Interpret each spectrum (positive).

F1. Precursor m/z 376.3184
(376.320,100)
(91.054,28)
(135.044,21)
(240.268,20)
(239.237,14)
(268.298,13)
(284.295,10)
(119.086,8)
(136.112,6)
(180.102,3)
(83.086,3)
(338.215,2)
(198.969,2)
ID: Small ions: 136.112 C9H14N+, 119.086 C9H11+, 91.054 C7H7+, 83.086 C6H11+. Commonly read as 91.054 (benzyl or tropylium), though other structures fit. RT 351 s.

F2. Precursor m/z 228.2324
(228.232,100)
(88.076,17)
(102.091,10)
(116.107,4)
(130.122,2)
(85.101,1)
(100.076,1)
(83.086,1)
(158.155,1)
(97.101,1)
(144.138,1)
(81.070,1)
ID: [M+H]+ of C14H29NO; probably Tetradecanamide, CCCCCCCCCCCCCC(N)=O or a near isomer. (p = 0.81). RT 380 s.
Candidates for C14H29NO [M+H]+, with the chance of each: 0.81 Tetradecanamide, CCCCCCCCCCCCCC(N)=O; 0.19 other
Assigned peaks: m/z 228.232 C14H30NO+ precursor; m/z 158.155 C9H20NO+ loss of C5H10; m/z 130.122 C7H16NO+ loss of C7H14; m/z 116.107 C6H14NO+ loss of C8H16; m/z 102.091 C5H12NO+ loss of C9H18; m/z 100.076 C5H10NO+ loss of C9H20; m/z 97.101 C7H13+ loss of C7H17NO; m/z 88.076 C4H10NO+ loss of C10H20; m/z 85.101 C6H13+ loss of C8H17NO; m/z 83.086 C6H11+ loss of C8H19NO

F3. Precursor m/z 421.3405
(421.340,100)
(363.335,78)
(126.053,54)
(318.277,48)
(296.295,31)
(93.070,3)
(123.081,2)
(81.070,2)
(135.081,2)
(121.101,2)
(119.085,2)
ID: [M+Na]+ of C23H46N2O3; probably pendecamaine, CCCCCCCCCCCCCCCC(=O)NCCC[N+](C)(C)CC(=O)[O-] or a near isomer. (p = 0.78). RT 345 s.
Candidates for C23H46N2O3 [M+Na]+, with the chance of each: 0.78 pendecamaine, CCCCCCCCCCCCCCCC(=O)NCCC[N+](C)(C)CC(=O)[O-]; 0.22 other
Assigned peaks: m/z 421.340 C23H46N2NaO3+ precursor; m/z 363.335 C21H44N2NaO+ loss of C2H2O2; m/z 318.277 C19H37NNaO+ loss of C4H9NO2; m/z 296.295 C19H38NO+ loss of C4H8NNaO2; m/z 126.053 C4H9NNaO2+

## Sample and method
Species named by the depositors: Homo sapiens
Mass spectrometer: Q Exactive
Extract: ethanol
Material: surface swab
Setting: house
Study: Homechem LCMS data
Repository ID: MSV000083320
